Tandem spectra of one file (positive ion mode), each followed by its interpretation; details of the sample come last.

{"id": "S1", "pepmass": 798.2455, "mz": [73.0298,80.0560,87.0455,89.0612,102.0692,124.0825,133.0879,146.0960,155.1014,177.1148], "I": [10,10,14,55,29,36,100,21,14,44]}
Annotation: Small ions: 89.0612 C4H9O2+, 87.0455 C4H7O2+, 73.0298 C3H5O2+. Often a marker: 89.0612 (polyethylene glycol unit); isomers are possible. Observed at 324 s.

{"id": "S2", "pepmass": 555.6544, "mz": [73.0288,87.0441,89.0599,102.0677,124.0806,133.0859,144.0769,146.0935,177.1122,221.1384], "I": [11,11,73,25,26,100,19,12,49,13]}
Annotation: Small ions: 89.0599 C4H9O2+, 87.0441 C4H7O2+, 73.0288 C3H5O2+. Often a marker: 89.0599 (polyethylene glycol unit); isomers are possible. Observed at 294 s.

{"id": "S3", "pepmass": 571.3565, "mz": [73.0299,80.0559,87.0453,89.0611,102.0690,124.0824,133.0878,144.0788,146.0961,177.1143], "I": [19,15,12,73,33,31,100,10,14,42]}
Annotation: Small ions: 89.0611 C4H9O2+, 87.0453 C4H7O2+, 73.0299 C3H5O2+. Often a marker: 89.0611 (polyethylene glycol unit); isomers are possible. Observed at 311 s.

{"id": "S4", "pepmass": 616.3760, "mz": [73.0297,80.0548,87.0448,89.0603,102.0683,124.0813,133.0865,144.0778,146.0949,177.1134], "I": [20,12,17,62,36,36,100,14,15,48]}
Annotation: Small ions: 89.0603 C4H9O2+, 87.0448 C4H7O2+, 73.0297 C3H5O2+. Often a marker: 89.0603 (polyethylene glycol unit); isomers are possible. Observed at 343 s.

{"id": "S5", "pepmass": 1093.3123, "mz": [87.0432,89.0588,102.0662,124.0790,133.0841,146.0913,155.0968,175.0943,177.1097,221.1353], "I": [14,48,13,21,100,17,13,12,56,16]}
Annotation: Small ions: 146.0913 C5H12N3O2+, 89.0588 C4H9O2+, 87.0432 C4H7O2+. Often a marker: 89.0588 (polyethylene glycol unit); isomers are possible. Observed at 327 s.

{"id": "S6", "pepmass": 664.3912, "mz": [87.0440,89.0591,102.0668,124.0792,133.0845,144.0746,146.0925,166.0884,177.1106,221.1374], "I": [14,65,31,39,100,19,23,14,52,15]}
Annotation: Small ions: 89.0591 C4H9O2+, 87.0440 C4H7O2+. Often a marker: 89.0591 (polyethylene glycol unit); isomers are possible. Observed at 344 s.

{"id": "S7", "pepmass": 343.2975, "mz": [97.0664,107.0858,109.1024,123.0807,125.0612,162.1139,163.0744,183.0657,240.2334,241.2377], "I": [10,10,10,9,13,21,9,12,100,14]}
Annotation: Ion formula probably C19H39N2O3+. Observed at 343 s.
Peak formulas, by exact mass: 240.2334 C15H30NO+ | 163.0744 C10H11O2+ | 162.1139 C7H16NO3+ | 125.0612 C7H9O2+ | 123.0807 C8H11O+ | 109.1024 C8H13+ | 107.0858 C8H11+ | 97.0664 C6H9O+

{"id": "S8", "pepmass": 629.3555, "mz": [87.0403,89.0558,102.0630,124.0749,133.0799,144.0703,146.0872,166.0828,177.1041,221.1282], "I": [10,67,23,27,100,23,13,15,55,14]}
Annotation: Ion formula probably C33H49N4O8+. Another ion of the same compound would help confirm this. Much of the strong signal is not assigned to this ion. Observed at 301 s.

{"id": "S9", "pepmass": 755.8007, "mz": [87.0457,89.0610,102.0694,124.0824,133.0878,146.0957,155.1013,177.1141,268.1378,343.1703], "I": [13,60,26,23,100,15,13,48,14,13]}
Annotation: Small ions: 89.0610 C4H9O2+, 87.0457 C4H7O2+. Often a marker: 89.0610 (polyethylene glycol unit); isomers are possible. Observed at 311 s.

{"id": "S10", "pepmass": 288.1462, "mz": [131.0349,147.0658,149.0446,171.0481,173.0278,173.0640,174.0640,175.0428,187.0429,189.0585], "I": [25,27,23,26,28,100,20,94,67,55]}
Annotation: No confident match or formula. Observed at 497 s.

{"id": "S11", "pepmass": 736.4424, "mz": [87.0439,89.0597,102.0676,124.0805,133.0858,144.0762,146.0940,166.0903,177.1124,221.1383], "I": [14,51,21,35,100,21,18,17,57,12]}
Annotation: Small ions: 89.0597 C4H9O2+, 87.0439 C4H7O2+. Often a marker: 89.0597 (polyethylene glycol unit); isomers are possible. Observed at 341 s.

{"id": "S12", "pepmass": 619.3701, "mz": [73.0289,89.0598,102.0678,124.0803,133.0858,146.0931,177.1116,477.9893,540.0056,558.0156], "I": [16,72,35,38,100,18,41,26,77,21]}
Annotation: Small ions: 89.0598 C4H9O2+, 73.0289 C3H5O2+. Often a marker: 89.0598 (polyethylene glycol unit); isomers are possible. Observed at 342 s.

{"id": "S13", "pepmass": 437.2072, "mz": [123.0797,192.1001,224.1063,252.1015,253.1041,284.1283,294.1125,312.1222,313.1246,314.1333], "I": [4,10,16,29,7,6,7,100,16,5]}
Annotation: Tentative formulas, best first: C25H29N2O5+ (92% of fragment height). Observed at 351 s.

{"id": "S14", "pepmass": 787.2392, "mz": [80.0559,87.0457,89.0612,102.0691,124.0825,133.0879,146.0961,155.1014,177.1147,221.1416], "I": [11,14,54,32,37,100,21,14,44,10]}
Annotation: Small ions: 89.0612 C4H9O2+, 87.0457 C4H7O2+. Often a marker: 89.0612 (polyethylene glycol unit); isomers are possible. Observed at 325 s.

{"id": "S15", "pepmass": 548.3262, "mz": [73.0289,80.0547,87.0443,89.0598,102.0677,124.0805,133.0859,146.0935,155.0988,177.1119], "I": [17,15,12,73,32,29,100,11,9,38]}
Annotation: Small ions: 89.0598 C4H9O2+, 87.0443 C4H7O2+, 73.0289 C3H5O2+. Often a marker: 89.0598 (polyethylene glycol unit); isomers are possible. Observed at 294 s.

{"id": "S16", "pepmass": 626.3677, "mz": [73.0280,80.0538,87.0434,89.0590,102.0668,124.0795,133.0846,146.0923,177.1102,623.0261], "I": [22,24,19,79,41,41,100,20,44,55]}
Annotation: Small ions: 89.0590 C4H9O2+, 87.0434 C4H7O2+, 73.0280 C3H5O2+. Often a marker: 89.0590 (polyethylene glycol unit); isomers are possible. Observed at 348 s.

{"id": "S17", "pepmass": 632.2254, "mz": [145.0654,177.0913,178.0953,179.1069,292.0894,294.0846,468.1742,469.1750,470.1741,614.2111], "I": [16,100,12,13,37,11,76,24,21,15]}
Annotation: Precursor loses H2O to 614.2111, C6H10O5 to 470.1741. Tentative formulas, best first: C33H34N3O10+ (97% of fragment height). Observed at 416 s.

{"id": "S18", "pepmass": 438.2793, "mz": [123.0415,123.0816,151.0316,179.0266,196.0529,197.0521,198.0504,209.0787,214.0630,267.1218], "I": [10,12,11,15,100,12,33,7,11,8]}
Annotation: Tentative formulas, best first: C23H40N3O3S+ (92% of fragment height). Observed at 504 s.

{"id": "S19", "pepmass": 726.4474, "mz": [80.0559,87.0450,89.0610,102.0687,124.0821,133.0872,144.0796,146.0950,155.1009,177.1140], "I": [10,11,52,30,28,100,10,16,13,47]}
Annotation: Small ions: 89.0610 C4H9O2+, 87.0450 C4H7O2+. Often a marker: 89.0610 (polyethylene glycol unit); isomers are possible. Observed at 309 s.

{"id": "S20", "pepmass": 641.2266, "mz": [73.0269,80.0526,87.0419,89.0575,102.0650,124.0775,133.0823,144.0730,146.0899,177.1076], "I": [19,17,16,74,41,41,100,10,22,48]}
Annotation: Small ions: 102.0650 C3H8N3O+, 73.0269 C3H5O2+. Observed at 339 s.

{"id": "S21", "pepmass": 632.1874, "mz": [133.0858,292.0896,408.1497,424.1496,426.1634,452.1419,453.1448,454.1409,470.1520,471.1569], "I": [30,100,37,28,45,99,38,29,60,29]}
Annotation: No annotation. Observed at 371 s.

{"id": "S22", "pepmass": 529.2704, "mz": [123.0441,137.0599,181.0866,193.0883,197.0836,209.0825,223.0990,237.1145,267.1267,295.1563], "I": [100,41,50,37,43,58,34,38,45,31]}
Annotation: Tentative formulas, best first: C23H45O11S+ (100% of fragment height). Observed at 769 s.

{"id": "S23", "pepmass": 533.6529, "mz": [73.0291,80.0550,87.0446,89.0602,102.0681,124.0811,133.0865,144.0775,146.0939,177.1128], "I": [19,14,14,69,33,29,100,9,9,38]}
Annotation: Small ions: 89.0602 C4H9O2+, 87.0446 C4H7O2+, 73.0291 C3H5O2+. Often a marker: 89.0602 (polyethylene glycol unit); isomers are possible. Observed at 292 s.

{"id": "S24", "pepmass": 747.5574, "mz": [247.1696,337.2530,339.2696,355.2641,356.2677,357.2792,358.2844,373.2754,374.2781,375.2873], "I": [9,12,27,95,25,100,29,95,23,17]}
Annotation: Tentatively CC(CCC(=O)O)C1CCC2C3C(O)CC4CC(OC(=O)CCC(C)C5CCC6C7C(O)CC8CC(O)CCC8(C)C7CC(O)C56C)CCC4(C)C3CCC12C or a related isomer (C48H78O8, [M+H-2H2O]+). Likely class: Steroids and steroid derivatives. Observed at 450 s.
Peak formulas, by exact mass: 375.2873 C24H39O3+ | 373.2754 C24H37O3+ | 357.2792 C24H37O2+ | 355.2641 C24H35O2+ | 339.2696 C24H35O+ | 337.2530 C24H33O+ | 247.1696 C16H23O2+

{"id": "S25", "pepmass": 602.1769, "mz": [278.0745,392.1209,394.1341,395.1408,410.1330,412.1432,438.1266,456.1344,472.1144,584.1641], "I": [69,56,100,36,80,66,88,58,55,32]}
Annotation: Precursor loses H2O to 584.1641. Tentative formulas, best first: C31H28N3O10+ (100% of fragment height). Observed at 402 s.

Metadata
Organism or sample type: Homo sapiens
Acquired on: maXis
Preparation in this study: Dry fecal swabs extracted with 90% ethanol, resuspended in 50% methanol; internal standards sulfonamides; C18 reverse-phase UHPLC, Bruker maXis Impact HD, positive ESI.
Material: feces (swab extract)
Method: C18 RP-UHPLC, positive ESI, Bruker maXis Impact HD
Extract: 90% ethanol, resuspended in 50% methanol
Project: feeding study
Keywords: human, fecal, swab wash test
